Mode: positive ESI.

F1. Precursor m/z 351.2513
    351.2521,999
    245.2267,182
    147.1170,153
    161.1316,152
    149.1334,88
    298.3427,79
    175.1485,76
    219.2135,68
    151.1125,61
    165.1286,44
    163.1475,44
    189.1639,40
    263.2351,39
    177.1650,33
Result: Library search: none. No confident formula. By mass alone: 163.1475 C12H19+, 161.1316 C12H17+, 147.1170 C11H15+. It comes off at 5.0 min.

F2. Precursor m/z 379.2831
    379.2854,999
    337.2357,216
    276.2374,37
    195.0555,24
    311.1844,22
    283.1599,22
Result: Ion formula probably C23H39O4+. Possibly formed in the source. Estimated probability 0.78. It comes off at 4.7 min.
Annotated peaks: m/z 337.2357 C20H33O4+ (loss of C3H6) | m/z 379.2854 precursor

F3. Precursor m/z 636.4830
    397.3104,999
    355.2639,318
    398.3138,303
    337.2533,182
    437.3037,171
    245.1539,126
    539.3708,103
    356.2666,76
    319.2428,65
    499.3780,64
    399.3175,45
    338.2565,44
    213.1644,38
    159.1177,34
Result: Ion formula probably C37H66NO7+. Another ion of the same compound would help confirm this. Some main peaks are unassigned, so the spectrum may be mixed. It comes off at 5.3 min.

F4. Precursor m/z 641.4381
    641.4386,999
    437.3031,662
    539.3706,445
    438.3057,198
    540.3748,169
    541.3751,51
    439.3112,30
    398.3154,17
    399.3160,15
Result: C37H62NaO7+; most likely C37H62O7 as [M+Na]+. No structure assigned. A better scan would help confirm this. Estimated probability 0.75. It comes off at 5.2 min.
Annotated peaks: m/z 437.3031 C27H42NaO3+ | m/z 641.4386 precursor

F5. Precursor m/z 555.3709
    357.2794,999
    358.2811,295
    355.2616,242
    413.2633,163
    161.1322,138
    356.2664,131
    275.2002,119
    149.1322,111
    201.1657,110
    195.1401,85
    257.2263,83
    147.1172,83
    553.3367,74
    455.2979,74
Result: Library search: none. No confident formula. By mass alone: 161.1322 C12H17+, 149.1322 C11H17+, 147.1172 C11H15+. It comes off at 3.9 min.

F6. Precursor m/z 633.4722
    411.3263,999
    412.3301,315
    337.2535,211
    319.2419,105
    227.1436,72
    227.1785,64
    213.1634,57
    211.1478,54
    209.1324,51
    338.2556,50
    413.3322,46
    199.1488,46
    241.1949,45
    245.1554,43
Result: Ion formula probably C38H65O7+. Estimated probability 0.76. It comes off at 5.5 min.
Annotated peaks: m/z 209.1324 C16H17+ | m/z 211.1478 C16H19+ | m/z 213.1634 C16H21+ | m/z 227.1436 C16H19O+ | m/z 227.1785 C17H23+ | m/z 241.1949 C18H25+ | m/z 319.2419 C24H31+ | m/z 337.2535 C24H33O+ | m/z 411.3263 C28H43O2+

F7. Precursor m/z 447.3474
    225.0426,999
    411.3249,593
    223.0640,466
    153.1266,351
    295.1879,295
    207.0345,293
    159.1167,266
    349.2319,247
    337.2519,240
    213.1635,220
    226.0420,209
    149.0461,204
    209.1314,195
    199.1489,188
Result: Ion formula probably C28H47O4+. It comes off at 4.9 min.

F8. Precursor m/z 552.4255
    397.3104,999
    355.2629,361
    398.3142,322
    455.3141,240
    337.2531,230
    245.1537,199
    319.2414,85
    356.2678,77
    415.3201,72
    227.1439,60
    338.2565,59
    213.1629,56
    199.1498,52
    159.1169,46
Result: Ion formula C32H58NO6+; adduct and structure open. Another ion of the same compound would help confirm this. Some main peaks are unassigned, so the spectrum may be mixed. It comes off at 4.3 min.

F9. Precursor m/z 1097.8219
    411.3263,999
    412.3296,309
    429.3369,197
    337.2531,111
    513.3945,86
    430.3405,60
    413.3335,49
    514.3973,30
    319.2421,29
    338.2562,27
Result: C66H113O12+; most likely C33H56O6 as [2M+H]+. No structure assigned. Another ion of the same compound would help confirm this. Estimated probability 0.84. It comes off at 4.9 min.
Annotated peaks: m/z 337.2531 C24H33O+ | m/z 411.3263 C28H43O2+ | m/z 429.3369 C28H45O3+ | m/z 513.3945 C33H53O4+

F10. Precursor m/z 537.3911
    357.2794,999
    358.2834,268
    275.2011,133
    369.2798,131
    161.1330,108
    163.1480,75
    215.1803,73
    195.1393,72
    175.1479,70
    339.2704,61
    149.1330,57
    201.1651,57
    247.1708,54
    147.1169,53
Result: Ion formula probably C30H53N2O6+. Estimated probability 0.58. It comes off at 4.1 min.
Annotated peaks: m/z 147.1169 C11H15+ | m/z 149.1330 C11H17+ | m/z 161.1330 C12H17+ | m/z 163.1480 C12H19+ | m/z 175.1479 C13H19+ | m/z 275.2011 C18H27O2+ | m/z 357.2794 C24H37O2+

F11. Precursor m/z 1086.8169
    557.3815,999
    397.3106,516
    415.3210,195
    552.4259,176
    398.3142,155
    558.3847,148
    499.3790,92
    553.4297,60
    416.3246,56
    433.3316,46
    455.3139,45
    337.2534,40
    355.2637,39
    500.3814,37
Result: Ion formula C64H112NO12+; adduct and structure open. Another ion of the same compound would help confirm this. Some main peaks are unassigned, so the spectrum may be mixed. It comes off at 4.5 min.

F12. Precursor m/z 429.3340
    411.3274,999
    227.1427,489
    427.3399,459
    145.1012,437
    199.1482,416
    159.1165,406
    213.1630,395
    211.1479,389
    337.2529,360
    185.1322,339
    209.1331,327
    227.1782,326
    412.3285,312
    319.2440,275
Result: C28H45O3+; most likely C28H48O5 as [M+H-2H2O]+. No structure assigned. Estimated probability 0.82. It comes off at 4.8 min.
Annotated peaks: m/z 145.1012 C11H13+ | m/z 159.1165 C12H15+ | m/z 185.1322 C14H17+ | m/z 199.1482 C15H19+ | m/z 209.1331 C16H17+ | m/z 211.1479 C16H19+ | m/z 213.1630 C16H21+ | m/z 227.1427 C16H19O+ | m/z 227.1782 C17H23+
Possible structures for C28H48O5 [M+H-2H2O]+ (probability): 0.07 CC(CCC(=O)OC(C)(C)C)C1CCC2C3C(O)CC4CC(O)CCC4(C)C3CC(O)C12C | 0.06 CC(C)COC(=O)CCC(C)C1CCC2C3C(O)CC4CC(O)CCC4(C)C3CC(O)C12C | 0.87 other

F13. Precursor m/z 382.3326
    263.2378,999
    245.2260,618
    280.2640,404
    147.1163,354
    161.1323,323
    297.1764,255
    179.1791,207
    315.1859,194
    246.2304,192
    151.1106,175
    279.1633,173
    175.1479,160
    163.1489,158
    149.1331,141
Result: Ion formula probably C23H44NO3+. It comes off at 4.3 min.

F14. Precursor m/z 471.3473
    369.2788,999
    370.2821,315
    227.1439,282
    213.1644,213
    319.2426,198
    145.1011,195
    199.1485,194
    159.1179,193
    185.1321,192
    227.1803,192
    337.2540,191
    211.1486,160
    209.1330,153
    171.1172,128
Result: C30H47O4+; most likely C30H50O6 as [M+H-2H2O]+. No structure assigned. Estimated probability 0.80. It comes off at 4.8 min.
Annotated peaks: m/z 145.1011 C11H13+ | m/z 171.1172 C13H15+ | m/z 185.1321 C14H17+ | m/z 199.1485 C15H19+ | m/z 209.1330 C16H17+ | m/z 211.1486 C16H19+ | m/z 213.1644 C16H21+ | m/z 369.2788 C25H37O2+

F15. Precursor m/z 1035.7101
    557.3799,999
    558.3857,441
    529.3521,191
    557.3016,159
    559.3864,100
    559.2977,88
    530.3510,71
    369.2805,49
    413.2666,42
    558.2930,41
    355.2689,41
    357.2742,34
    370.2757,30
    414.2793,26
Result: Ion formula C60H100NaO12+; adduct and structure open. Another ion of the same compound would help confirm this. Some main peaks are unassigned, so the spectrum may be mixed. It comes off at 3.9 min.

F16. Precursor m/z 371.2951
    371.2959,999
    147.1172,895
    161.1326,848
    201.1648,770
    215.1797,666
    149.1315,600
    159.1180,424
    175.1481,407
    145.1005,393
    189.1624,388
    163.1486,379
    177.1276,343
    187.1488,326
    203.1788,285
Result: Tentatively COC(=O)CCC(C)C1CCC2C3C(O)CC4CC(O)CCC4(C)C3CCC12C or a related isomer (C25H42O4, [M+H-2H2O]+). Estimated probability 0.50. It comes off at 5.2 min.
Annotated peaks: m/z 145.1005 C11H13+ | m/z 147.1172 C11H15+ | m/z 149.1315 C11H17+ | m/z 161.1326 C12H17+ | m/z 163.1486 C12H19+ | m/z 175.1481 C13H19+ | m/z 177.1276 C12H17O+ | m/z 189.1624 C14H21+ | m/z 203.1788 C15H23+ | m/z 215.1797 C16H23+ | m/z 371.2959 precursor

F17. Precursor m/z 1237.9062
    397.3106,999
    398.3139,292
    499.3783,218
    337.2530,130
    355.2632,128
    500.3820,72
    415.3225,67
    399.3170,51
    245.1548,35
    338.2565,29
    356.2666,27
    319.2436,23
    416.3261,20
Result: C74H125O14+; most likely C37H62O7 as [2M+H]+. No structure assigned. Likely class: Steroids and steroid derivatives. Another ion of the same compound would help confirm this. Estimated probability 0.86. It comes off at 5.3 min.
Annotated peaks: m/z 337.2530 C24H33O+ | m/z 355.2632 C24H35O2+ | m/z 397.3106 C27H41O2+ | m/z 499.3783 C32H51O4+

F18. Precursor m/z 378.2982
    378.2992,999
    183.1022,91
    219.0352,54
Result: Ion formula probably C21H41NNaO3+. Another ion of the same compound would help confirm this. Estimated probability 0.75. It comes off at 4.0 min.
Annotated peaks: m/z 183.1022 C10H15O3+ | m/z 378.2992 precursor

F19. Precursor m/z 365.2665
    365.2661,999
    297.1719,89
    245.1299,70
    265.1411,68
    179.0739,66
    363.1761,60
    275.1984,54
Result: Ion formula C20H38NaO4+; adduct and structure open. Another ion of the same compound would help confirm this. It comes off at 4.2 min.

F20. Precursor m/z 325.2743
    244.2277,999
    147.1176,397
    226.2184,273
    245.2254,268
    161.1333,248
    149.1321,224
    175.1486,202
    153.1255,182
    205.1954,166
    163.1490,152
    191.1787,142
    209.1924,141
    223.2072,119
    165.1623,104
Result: C20H37O3+; most likely C20H36O3 as [M+H]+. No structure assigned. It comes off at 4.3 min.

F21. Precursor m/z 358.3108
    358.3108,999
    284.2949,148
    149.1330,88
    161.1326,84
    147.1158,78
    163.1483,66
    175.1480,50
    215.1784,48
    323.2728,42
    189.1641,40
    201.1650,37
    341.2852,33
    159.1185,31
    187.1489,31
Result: Ion formula probably C24H40NO+. Estimated probability 0.86. It comes off at 5.0 min.
Annotated peaks: m/z 147.1158 C11H15+ | m/z 149.1330 C11H17+ | m/z 161.1326 C12H17+ | m/z 163.1483 C12H19+ | m/z 175.1480 C13H19+ | m/z 189.1641 C14H21+ | m/z 215.1784 C16H23+ | m/z 323.2728 C24H35+ (loss of H2O + NH3) | m/z 358.3108 precursor
Possible structures (probability): 0.10 CC(CCC(N)=O)C1CCC2C3CCC4CC(O)CCC4(C)C3CCC12C as [M+H-H2O]+ | 0.05 C=CCC(C)(N)C1CCC2C3CC=C4CC(O)CCC4(C)C3CCC21C as [M+H]+ | 0.85 other

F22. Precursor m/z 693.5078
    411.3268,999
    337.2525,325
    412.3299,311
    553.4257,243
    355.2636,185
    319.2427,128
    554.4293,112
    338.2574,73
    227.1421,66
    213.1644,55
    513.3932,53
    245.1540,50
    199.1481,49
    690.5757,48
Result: Tentatively CCC=CCC=CCC=CCC=CCC=CCCCC(=O)OC1CCC2(C)C(C1)CC(O)C1C2CC(O)C2(C)C(C(C)CCC(=O)O)CCC12 or a related isomer (C44H68O6, [M+H]+). A better scan would help confirm this. Estimated probability 0.66. It comes off at 5.6 min.
Annotated peaks: m/z 199.1481 C15H19+ | m/z 213.1644 C16H21+ | m/z 227.1421 C16H19O+ | m/z 245.1540 C16H21O2+ | m/z 319.2427 C24H31+ | m/z 337.2525 C24H33O+ | m/z 355.2636 C24H35O2+ | m/z 411.3268 C28H43O2+ | m/z 513.3932 C33H53O4+ | m/z 553.4257 C36H57O4+
Possible structures for C44H68O6 [M+H]+ (probability): 0.43 CCC=CCC=CCC=CCC=CCC=CCCCC(=O)OC1CCC2(C)C(C1)CC(O)C1C2CC(O)C2(C)C(C(C)CCC(=O)O)CCC12 | 0.57 other

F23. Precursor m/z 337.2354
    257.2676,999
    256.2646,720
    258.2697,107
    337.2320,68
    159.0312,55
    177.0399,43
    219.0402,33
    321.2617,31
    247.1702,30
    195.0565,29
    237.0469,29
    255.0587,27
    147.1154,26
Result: Ion formula C18H34NaO4+; adduct and structure open. Another ion of the same compound would help confirm this. Some main peaks are unassigned, so the spectrum may be mixed. It comes off at 4.1 min.

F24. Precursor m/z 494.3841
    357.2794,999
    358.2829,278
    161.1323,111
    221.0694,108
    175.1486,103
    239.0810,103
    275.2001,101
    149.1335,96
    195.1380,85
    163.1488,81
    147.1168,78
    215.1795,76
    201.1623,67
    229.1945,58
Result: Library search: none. No confident formula. By mass alone: 161.1323 C12H17+, 147.1168 C11H15+. It comes off at 4.0 min.

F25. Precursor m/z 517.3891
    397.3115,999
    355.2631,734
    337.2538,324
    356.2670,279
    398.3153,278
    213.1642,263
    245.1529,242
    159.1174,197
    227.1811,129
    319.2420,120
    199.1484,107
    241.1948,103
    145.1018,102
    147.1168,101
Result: Ion formula probably C32H53O5+. Another ion of the same compound would help confirm this. It comes off at 4.5 min.

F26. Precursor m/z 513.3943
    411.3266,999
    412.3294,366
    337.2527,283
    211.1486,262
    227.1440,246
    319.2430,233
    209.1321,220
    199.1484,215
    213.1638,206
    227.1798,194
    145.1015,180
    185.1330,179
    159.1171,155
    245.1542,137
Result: C33H53O4+; most likely C33H56O6 as [M+H-2H2O]+. No structure assigned. Estimated probability 0.78. It comes off at 5.6 min.
Annotated peaks: m/z 145.1015 C11H13+ | m/z 159.1171 C12H15+ | m/z 185.1330 C14H17+ | m/z 199.1484 C15H19+ | m/z 209.1321 C16H17+ | m/z 211.1486 C16H19+ | m/z 213.1638 C16H21+ | m/z 227.1798 C17H23+ | m/z 245.1542 C16H21O2+ | m/z 337.2527 C24H33O+ | m/z 411.3266 C28H43O2+

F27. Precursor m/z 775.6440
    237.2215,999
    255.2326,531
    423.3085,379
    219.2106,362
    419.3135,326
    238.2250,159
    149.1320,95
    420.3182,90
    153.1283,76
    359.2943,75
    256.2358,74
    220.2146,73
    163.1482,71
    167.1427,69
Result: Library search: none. No confident formula. By mass alone: 167.1427 C11H19O+, 163.1482 C12H19+, 149.1320 C11H17+. It comes off at 5.2 min.

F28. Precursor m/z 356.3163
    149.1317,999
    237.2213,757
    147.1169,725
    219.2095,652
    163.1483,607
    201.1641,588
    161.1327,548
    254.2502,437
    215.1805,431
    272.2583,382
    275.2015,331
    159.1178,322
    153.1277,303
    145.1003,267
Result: Ion formula probably C21H42NO3+. Estimated probability 0.76. It comes off at 3.9 min.
Annotated peaks: m/z 145.1003 C11H13+ | m/z 147.1169 C11H15+ | m/z 149.1317 C11H17+ | m/z 153.1277 C10H17O+ | m/z 161.1327 C12H17+ | m/z 163.1483 C12H19+ | m/z 237.2213 C16H29O+ | m/z 272.2583 C16H34NO2+ (loss of C5H8O)

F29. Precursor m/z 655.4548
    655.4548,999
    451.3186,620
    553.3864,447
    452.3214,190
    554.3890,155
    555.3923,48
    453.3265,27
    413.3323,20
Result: Ion formula probably C38H64NaO7+. Another ion of the same compound would help confirm this. Estimated probability 0.75. It comes off at 5.6 min.
Annotated peaks: m/z 451.3186 C28H44NaO3+ | m/z 655.4548 precursor

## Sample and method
MS platform: maXis
Sample: material: synthetic acyl ester mixture with fatty acid C5:0; method: LC-MS/MS, maXis Q-ToF, positive mode; run type: standard
Study: Synthetic mixtures of acyl esters
